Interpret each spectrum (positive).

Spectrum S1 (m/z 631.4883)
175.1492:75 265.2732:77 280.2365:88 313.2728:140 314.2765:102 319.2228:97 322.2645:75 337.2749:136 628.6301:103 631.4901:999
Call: Ion formula probably C39H67O6+. A better scan would help confirm this. Elutes at 700 s.

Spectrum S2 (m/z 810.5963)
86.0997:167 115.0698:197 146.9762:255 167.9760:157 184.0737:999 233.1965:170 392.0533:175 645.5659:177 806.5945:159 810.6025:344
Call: Ion C46H85NO8P+, likely [M+H]+ of C46H84NO8P; structure open. Elutes at 703 s.

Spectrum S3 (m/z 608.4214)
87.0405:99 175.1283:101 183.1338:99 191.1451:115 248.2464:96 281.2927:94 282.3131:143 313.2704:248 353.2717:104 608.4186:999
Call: Ion formula probably C38H55N3NaO2+. This ion alone may not settle the call. Elutes at 707 s.

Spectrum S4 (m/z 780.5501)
146.9793:999 184.0696:409 200.1200:307 597.4841:619 598.4862:213 599.5037:222[C39H67O4+] 722.4861:267 723.4905:357[C41H72O8P+ loss of C3H7N] 765.5150:262 780.5486:850[C44H79NO8P+ precursor]
Call: Ion formula probably C44H79NO8P+. Elutes at 711 s.

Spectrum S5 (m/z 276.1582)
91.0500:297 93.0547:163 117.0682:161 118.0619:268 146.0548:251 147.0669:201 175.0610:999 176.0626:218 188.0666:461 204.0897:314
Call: Ion formula probably C16H22NO3+. Some main peaks are unassigned, so the spectrum may be mixed. Elutes at 734 s.

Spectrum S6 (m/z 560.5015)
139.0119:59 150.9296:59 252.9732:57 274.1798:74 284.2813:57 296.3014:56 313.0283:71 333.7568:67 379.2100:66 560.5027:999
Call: The ion is C34H67NNaO3+. This ion alone may not settle the call. Elutes at 757 s.

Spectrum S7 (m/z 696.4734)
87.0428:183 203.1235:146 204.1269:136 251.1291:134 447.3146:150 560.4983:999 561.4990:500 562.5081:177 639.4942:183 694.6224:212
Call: Low-mass fragments fit 87.0428 C4H7O2+. Elutes at 758 s.

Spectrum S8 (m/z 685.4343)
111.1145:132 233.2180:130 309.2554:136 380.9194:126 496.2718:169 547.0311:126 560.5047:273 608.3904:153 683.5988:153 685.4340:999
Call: The ion is C42H63NaO4P+. This ion alone may not settle the call. Elutes at 774 s.

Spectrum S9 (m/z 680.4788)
439.2115:170 495.2660:719[C30H40O4P+] 496.2697:498 551.3297:999[C34H48O4P+] 552.3289:589 607.3929:691[C38H56O4P+ loss of C4H11N] 608.3871:653[C37H55NO4P+ loss of C5H12] 609.4032:254[C38H58O4P+ loss of C4H9N] 663.4492:613[C42H64O4P+ loss of NH3] 664.4567:430
Call: Ion formula probably C42H67NO4P+. Elutes at 774 s.

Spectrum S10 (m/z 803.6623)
184.0712:999 185.0733:109 186.0775:79 381.9627:71 521.2634:165 651.8306:69 659.5851:72 660.6038:69[C39H83NO4P+] 661.6146:178 759.5027:83
Call: Ion formula probably C45H92N2O7P+. Elutes at 800 s.

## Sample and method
Organism listed for the study: Homo sapiens
Acquired on: maXis
Preparation in this study: Sputum-derived communities cultured in tubes, sectioned by depth, extracted with solvent; LC-MS/MS on a Bruker maXis.
Material: sputum culture section
Project: 3D WinCF Tubes
Tags: cystic fibrosis
MassIVE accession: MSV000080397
